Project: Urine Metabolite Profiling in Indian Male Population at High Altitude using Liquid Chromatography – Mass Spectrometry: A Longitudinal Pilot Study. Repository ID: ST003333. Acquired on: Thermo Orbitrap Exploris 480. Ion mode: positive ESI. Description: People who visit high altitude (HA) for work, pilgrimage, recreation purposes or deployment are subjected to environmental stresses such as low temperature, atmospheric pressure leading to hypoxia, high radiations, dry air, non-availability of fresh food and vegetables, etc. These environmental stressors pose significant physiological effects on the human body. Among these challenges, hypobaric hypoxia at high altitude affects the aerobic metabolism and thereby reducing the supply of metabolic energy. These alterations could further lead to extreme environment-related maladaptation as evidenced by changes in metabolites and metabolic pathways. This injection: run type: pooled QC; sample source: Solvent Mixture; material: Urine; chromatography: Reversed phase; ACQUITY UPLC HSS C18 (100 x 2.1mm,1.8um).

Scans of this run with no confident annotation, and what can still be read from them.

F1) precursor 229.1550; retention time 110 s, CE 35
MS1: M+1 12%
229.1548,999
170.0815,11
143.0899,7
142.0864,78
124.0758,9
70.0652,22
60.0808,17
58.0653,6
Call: Likely Tmap, CC(C(=O)N1CCCC1C(=O)[O-])[N+](C)(C)C (C11H21N2O3, [M]+). Class: Carboxylic acids and derivatives. (p = 0.71).
Fragment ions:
  58.0653 C3H8N+ (loss of C8H13NO3)
  60.0808 C3H10N+ protonated trimethylamine
  70.0652 C4H8N+ pyrrolinium (proline/pyrrolidine immonium)
  124.0758 C7H10NO+ (loss of C4H11NO2)
  142.0864 C7H12NO2+ (loss of C4H9NO)
  170.0815 C8H12NO3+ (loss of C3H9N)
  229.1548 C11H21N2O3+ precursor
Chance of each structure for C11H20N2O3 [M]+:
  0.71 Tmap, CC(C(=O)N1CCCC1C(=O)[O-])[N+](C)(C)C
  0.29 something else

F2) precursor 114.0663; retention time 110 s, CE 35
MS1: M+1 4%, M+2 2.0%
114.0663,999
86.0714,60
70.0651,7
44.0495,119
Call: Ion C4H8N3O+, likely [M+H]+ of C4H7N3O; structure open. (p = 0.85).
Fragment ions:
  44.0495 C2H6N+ (loss of C2H2N2O)
  86.0714 C3H8N3+ (loss of CO)
  114.0663 C4H8N3O+ precursor
Chance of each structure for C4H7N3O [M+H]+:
  0.30 Creatinine, CN1CC(=O)NC1=N
  0.70 something else

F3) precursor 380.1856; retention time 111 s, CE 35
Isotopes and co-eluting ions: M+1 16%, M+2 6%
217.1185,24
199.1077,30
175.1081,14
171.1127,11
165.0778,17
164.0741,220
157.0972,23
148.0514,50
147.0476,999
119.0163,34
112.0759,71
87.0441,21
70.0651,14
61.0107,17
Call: Candidate ion formulas, none certain: C15H30N3O6S+, score 0.90. Top candidate: [M+H]+ of C15H29N3O6S. Under C15H30N3O6S+: fragment formulas: 164.0741 C6H14NO2S+, 147.0476 C6H11O2S+, 112.0759 C6H10NO+.

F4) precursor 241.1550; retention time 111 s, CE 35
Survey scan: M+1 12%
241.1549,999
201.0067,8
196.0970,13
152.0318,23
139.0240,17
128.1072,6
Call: Tentative composition C12H21N2O3+. A better scan would help confirm this.

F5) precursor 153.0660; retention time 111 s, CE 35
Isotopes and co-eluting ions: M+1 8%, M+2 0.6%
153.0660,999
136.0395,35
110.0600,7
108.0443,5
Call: Likely N1-Methyl-2-pyridone-5-carboxamide, Cn1cc(C(N)=O)ccc1=O (C7H8N2O2, [M+H]+). Class: Pyridines and derivatives. (p = 0.84).
Fragment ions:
  108.0443 C6H6NO+ (loss of CH3NO)
  110.0600 C6H8NO+ (loss of HNCO)
  136.0395 C7H6NO2+ (loss of NH3)
  153.0660 C7H9N2O2+ precursor
Chance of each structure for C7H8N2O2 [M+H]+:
  0.84 N1-Methyl-2-pyridone-5-carboxamide, Cn1cc(C(N)=O)ccc1=O
  0.16 something else

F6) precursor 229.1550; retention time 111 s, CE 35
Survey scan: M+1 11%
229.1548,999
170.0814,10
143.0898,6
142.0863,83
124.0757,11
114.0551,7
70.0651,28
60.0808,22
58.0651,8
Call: Likely Tmap, CC(C(=O)N1CCCC1C(=O)[O-])[N+](C)(C)C (C11H21N2O3, [M]+). (p = 0.71).
Fragment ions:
  58.0651 C3H8N+ (loss of C8H13NO3)
  60.0808 C3H10N+ protonated trimethylamine
  70.0651 C4H8N+ pyrrolinium (proline/pyrrolidine immonium)
  114.0551 C5H8NO2+ (loss of C6H13NO)
  124.0757 C7H10NO+ (loss of C4H11NO2)
  142.0863 C7H12NO2+ (loss of C4H9NO)
  170.0814 C8H12NO3+ (loss of C3H9N)
  229.1548 C11H21N2O3+ precursor
Chance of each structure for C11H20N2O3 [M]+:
  0.71 Tmap, CC(C(=O)N1CCCC1C(=O)[O-])[N+](C)(C)C
  0.29 something else

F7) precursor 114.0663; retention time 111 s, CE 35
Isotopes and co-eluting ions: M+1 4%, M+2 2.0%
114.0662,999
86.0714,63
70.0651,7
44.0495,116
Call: Ion C4H8N3O+, likely [M+H]+ of C4H7N3O; structure open. (p = 0.84).
Fragment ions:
  44.0495 C2H6N+ (loss of C2H2N2O)
  86.0714 C3H8N3+ (loss of CO)
  114.0662 C4H8N3O+ precursor
Chance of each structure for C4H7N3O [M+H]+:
  0.36 Creatinine, CN1CC(=O)NC1=N
  0.64 something else

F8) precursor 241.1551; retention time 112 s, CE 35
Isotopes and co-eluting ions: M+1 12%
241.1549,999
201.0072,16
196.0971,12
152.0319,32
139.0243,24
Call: Tentative composition C12H21N2O3+. A better scan would help confirm this.

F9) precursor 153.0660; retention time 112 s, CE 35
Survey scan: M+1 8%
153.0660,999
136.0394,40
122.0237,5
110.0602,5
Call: [M+H]+ of C7H8N2O2; best candidate, uncertain: N1-Methyl-2-pyridone-5-carboxamide, Cn1cc(C(N)=O)ccc1=O. (p = 0.50).
Fragment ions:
  110.0602 C6H8NO+ (loss of HNCO)
  122.0237 C6H4NO2+ (loss of CH5N)
  136.0394 C7H6NO2+ (loss of NH3)
  153.0660 C7H9N2O2+ precursor
Chance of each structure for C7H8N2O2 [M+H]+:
  0.50 N1-Methyl-2-pyridone-5-carboxamide, Cn1cc(C(N)=O)ccc1=O
  0.05 6-methoxypyridine-3-carboxamide, COc1ccc(C(N)=O)cn1
  0.45 something else

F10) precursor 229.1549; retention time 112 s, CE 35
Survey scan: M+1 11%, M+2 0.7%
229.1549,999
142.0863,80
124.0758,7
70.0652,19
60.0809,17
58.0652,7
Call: Likely Tmap, CC(C(=O)N1CCCC1C(=O)[O-])[N+](C)(C)C (C11H21N2O3, [M]+). Class: Carboxylic acids and derivatives. (p = 0.70).
Fragment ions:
  58.0652 C3H8N+ (loss of C8H13NO3)
  60.0809 C3H10N+ protonated trimethylamine
  70.0652 C4H8N+ pyrrolinium (proline/pyrrolidine immonium)
  124.0758 C7H10NO+ (loss of C4H11NO2)
  142.0863 C7H12NO2+ (loss of C4H9NO)
  229.1549 C11H21N2O3+ precursor
Chance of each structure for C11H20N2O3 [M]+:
  0.70 Tmap, CC(C(=O)N1CCCC1C(=O)[O-])[N+](C)(C)C
  0.30 something else

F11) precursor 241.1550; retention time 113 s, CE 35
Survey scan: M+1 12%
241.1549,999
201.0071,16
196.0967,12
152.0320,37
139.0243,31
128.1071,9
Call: Composition C12H21N2O3+; not identified further. A better scan would help confirm this.

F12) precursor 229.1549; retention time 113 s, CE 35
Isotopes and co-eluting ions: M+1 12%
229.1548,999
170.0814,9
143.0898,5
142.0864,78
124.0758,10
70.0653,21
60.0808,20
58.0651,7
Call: Likely Tmap, CC(C(=O)N1CCCC1C(=O)[O-])[N+](C)(C)C (C11H21N2O3, [M]+). Class: Carboxylic acids and derivatives. (p = 0.71).
Fragment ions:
  58.0651 C3H8N+ (loss of C8H13NO3)
  60.0808 C3H10N+ protonated trimethylamine
  70.0653 C4H8N+ pyrrolinium (proline/pyrrolidine immonium)
  124.0758 C7H10NO+ (loss of C4H11NO2)
  142.0864 C7H12NO2+ (loss of C4H9NO)
  170.0814 C8H12NO3+ (loss of C3H9N)
  229.1548 C11H21N2O3+ precursor
Chance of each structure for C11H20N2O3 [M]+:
  0.71 Tmap, CC(C(=O)N1CCCC1C(=O)[O-])[N+](C)(C)C
  0.29 something else

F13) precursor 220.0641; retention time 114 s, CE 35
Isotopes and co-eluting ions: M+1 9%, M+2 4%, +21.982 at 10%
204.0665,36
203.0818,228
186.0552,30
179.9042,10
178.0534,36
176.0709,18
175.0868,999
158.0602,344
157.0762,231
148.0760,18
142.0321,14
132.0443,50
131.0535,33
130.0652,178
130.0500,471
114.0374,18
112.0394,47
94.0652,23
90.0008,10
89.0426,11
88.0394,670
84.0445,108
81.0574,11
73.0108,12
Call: Composition C8H14NO4S+; not identified further. A better scan would help confirm this.

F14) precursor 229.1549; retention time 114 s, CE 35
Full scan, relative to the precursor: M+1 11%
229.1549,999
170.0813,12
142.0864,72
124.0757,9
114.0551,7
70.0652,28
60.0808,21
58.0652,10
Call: Likely Tmap, CC(C(=O)N1CCCC1C(=O)[O-])[N+](C)(C)C (C11H21N2O3, [M]+). Class: Carboxylic acids and derivatives. (p = 0.71).
Fragment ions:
  58.0652 C3H8N+ (loss of C8H13NO3)
  60.0808 C3H10N+ protonated trimethylamine
  70.0652 C4H8N+ pyrrolinium (proline/pyrrolidine immonium)
  114.0551 C5H8NO2+ (loss of C6H13NO)
  124.0757 C7H10NO+ (loss of C4H11NO2)
  142.0864 C7H12NO2+ (loss of C4H9NO)
  170.0813 C8H12NO3+ (loss of C3H9N)
  229.1549 C11H21N2O3+ precursor
Chance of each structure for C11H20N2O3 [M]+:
  0.71 Tmap, CC(C(=O)N1CCCC1C(=O)[O-])[N+](C)(C)C
  0.29 something else

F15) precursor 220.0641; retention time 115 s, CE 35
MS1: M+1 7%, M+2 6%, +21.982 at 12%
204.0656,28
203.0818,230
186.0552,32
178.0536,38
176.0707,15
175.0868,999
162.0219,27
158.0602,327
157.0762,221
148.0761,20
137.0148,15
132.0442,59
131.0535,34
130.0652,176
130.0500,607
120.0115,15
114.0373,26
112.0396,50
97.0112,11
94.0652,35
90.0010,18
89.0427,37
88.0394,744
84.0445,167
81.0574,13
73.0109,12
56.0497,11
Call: Composition C8H14NO4S+; not identified further. A better scan would help confirm this.
